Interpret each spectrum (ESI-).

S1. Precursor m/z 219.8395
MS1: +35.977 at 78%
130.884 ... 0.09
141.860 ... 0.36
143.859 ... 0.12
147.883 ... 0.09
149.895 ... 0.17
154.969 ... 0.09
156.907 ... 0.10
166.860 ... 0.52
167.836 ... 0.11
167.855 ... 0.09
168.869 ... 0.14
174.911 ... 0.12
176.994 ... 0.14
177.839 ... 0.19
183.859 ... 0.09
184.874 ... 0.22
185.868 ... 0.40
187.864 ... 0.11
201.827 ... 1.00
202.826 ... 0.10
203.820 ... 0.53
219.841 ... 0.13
Reads as inorganic or metal-containing ion. A better scan would help confirm this. RT 268 s. Energy setting: 15.

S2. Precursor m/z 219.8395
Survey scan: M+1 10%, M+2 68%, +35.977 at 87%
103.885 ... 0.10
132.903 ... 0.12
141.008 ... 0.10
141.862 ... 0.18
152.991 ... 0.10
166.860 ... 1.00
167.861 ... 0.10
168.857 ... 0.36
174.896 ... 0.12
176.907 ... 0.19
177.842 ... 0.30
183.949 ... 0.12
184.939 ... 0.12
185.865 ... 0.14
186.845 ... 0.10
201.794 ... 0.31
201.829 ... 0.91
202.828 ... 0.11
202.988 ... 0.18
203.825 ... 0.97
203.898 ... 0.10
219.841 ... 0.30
Reads as inorganic or metal-containing ion. A better scan would help confirm this. RT 210 s. Energy setting: 15.

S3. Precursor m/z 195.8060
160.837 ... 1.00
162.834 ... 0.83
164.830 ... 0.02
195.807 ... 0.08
Reads as inorganic or metal-containing ion. RT 175 s. Energy setting: 13.2.

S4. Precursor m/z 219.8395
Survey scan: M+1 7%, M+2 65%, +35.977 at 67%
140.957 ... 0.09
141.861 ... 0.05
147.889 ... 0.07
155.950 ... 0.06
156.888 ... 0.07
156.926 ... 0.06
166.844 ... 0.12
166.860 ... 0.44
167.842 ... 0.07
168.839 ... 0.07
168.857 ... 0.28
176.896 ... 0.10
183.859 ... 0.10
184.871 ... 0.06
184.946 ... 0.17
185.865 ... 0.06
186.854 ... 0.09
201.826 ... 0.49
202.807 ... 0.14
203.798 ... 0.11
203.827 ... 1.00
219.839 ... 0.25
Reads as inorganic or metal-containing ion. RT 152 s. Energy setting: 15.

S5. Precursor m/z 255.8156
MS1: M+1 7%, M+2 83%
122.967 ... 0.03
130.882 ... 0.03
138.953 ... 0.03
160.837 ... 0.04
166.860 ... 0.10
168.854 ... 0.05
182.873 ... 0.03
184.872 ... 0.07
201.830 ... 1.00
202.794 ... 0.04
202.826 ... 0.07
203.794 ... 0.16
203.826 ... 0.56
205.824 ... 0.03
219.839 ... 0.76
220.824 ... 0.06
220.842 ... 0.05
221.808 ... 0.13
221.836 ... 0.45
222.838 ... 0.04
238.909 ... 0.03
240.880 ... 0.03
Reads as inorganic or metal-containing ion. RT 218 s. Energy setting: 18.

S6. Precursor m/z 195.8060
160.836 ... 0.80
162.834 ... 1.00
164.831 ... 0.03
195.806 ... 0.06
Reads as inorganic or metal-containing ion. RT 255 s. Energy setting: 13.2.

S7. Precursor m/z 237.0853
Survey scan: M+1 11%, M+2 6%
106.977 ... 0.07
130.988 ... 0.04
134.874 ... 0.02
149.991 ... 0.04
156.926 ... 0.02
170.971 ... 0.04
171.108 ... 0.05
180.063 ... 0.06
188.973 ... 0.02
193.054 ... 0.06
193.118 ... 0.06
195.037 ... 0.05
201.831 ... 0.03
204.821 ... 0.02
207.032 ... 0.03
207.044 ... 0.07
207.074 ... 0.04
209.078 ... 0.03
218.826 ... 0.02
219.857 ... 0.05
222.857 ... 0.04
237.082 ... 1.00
Precursor loses CH2O to 207.074. RT 161 s. Energy setting: 16.5.

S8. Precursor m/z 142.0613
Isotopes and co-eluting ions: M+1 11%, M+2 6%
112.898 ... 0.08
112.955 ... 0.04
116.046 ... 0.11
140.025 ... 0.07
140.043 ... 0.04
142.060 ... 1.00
Best ion formula, uncertain: C5H8N3O2-. RT 193 s. Energy setting: 8.9.

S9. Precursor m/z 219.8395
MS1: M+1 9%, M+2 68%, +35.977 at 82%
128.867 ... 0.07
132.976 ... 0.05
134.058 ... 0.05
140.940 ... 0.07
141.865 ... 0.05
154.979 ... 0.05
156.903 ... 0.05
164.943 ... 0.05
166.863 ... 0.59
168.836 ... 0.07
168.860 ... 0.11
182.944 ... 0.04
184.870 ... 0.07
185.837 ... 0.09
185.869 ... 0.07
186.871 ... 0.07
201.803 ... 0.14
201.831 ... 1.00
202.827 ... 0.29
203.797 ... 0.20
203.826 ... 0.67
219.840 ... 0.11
Reads as inorganic or metal-containing ion. RT 199 s. Energy setting: 15.

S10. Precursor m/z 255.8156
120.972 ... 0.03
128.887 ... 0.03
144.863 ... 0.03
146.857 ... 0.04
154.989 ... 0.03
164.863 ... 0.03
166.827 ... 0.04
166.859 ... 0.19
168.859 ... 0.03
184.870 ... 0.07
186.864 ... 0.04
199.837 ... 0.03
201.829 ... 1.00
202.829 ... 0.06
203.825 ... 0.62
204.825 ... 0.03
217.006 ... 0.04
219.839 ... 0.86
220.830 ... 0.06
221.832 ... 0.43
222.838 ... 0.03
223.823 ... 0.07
Reads as inorganic or metal-containing ion. RT 191 s. Energy setting: 18.

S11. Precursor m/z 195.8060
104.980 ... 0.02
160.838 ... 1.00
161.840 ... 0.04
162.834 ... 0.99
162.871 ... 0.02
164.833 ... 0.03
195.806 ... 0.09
Reads as inorganic or metal-containing ion. RT 245 s. Energy setting: 13.2.

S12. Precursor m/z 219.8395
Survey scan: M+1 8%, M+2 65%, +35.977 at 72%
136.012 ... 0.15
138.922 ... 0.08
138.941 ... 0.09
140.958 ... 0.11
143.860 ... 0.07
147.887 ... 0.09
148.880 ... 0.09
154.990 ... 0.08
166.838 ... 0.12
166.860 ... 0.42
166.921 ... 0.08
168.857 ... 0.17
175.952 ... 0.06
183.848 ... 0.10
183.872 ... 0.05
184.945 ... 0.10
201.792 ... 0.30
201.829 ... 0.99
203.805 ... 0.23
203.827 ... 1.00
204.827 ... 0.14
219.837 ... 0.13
Reads as inorganic or metal-containing ion. A better scan would help confirm this. RT 175 s. Energy setting: 15.

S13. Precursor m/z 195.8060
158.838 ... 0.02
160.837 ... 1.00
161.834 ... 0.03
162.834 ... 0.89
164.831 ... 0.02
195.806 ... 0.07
Reads as inorganic or metal-containing ion. RT 151 s. Energy setting: 13.2.

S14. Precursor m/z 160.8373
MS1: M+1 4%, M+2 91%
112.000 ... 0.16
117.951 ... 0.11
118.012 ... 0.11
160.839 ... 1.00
Reads as inorganic or metal-containing ion. A better scan would help confirm this. RT 222 s. Energy setting: 10.4.

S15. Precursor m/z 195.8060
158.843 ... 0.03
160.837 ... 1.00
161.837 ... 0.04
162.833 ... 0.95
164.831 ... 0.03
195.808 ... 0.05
Reads as inorganic or metal-containing ion. RT 233 s. Energy setting: 13.2.

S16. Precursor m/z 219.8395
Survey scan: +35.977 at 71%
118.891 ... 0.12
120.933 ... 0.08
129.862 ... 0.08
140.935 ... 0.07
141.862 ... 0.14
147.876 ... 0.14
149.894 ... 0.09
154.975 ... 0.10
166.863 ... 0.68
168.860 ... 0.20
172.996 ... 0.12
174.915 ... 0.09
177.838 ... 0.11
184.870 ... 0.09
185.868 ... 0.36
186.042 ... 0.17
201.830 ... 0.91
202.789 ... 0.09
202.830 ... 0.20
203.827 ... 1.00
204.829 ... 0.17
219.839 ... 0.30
Reads as inorganic or metal-containing ion. A better scan would help confirm this. RT 234 s. Energy setting: 15.

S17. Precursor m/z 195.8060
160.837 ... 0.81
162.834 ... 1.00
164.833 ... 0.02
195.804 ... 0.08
Reads as inorganic or metal-containing ion. RT 209 s. Energy setting: 13.2.

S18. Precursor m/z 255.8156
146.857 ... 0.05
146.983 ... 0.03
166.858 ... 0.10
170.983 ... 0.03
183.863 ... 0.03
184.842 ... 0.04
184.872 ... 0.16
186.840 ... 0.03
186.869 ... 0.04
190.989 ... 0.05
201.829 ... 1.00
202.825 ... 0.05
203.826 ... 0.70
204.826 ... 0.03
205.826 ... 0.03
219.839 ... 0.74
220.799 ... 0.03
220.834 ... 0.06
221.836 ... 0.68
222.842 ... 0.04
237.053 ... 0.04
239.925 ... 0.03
Reads as inorganic or metal-containing ion. RT 241 s. Energy setting: 18.

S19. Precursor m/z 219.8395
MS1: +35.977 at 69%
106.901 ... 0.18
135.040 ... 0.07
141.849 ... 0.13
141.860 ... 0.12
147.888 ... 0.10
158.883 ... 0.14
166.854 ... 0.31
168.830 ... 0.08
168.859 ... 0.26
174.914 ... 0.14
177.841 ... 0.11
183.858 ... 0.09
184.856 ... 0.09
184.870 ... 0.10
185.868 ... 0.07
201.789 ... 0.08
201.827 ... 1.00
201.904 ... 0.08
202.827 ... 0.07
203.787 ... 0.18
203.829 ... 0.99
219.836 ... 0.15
Reads as inorganic or metal-containing ion. A better scan would help confirm this. RT 223 s. Energy setting: 15.

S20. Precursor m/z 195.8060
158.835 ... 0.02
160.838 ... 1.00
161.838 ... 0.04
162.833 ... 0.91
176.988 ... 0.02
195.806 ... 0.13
Reads as inorganic or metal-containing ion. RT 198 s. Energy setting: 13.2.

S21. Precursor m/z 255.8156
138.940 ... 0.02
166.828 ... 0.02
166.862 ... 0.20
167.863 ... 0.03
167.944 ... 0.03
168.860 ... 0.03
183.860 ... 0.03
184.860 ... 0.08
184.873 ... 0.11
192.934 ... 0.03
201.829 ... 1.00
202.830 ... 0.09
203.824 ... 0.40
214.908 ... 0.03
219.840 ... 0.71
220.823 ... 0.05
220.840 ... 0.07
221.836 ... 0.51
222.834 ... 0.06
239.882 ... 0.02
Reads as inorganic or metal-containing ion. RT 179 s. Energy setting: 18.

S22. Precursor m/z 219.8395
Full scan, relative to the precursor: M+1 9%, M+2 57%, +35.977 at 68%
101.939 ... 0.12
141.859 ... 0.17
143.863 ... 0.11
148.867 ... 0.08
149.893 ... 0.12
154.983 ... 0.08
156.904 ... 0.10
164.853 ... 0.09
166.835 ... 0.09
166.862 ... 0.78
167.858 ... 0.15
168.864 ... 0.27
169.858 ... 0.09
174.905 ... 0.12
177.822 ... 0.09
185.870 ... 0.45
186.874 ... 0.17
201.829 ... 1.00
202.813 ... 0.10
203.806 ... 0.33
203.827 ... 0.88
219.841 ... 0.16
Reads as inorganic or metal-containing ion. A better scan would help confirm this. RT 256 s. Energy setting: 15.

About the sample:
Source: Homo sapiens
Instrument: Agilent 6550 QTOF
Study design: Case-control metabolomics of follicular fluid from women undergoing IVF, comparing women with unexplained infertility to controls whose male partners had abnormal semen parameters. Samples were analysed by HILIC and reversed-phase LC-MS/MS in positive and negative modes.
Material: follicular fluid
Method: RPLC negative mode
This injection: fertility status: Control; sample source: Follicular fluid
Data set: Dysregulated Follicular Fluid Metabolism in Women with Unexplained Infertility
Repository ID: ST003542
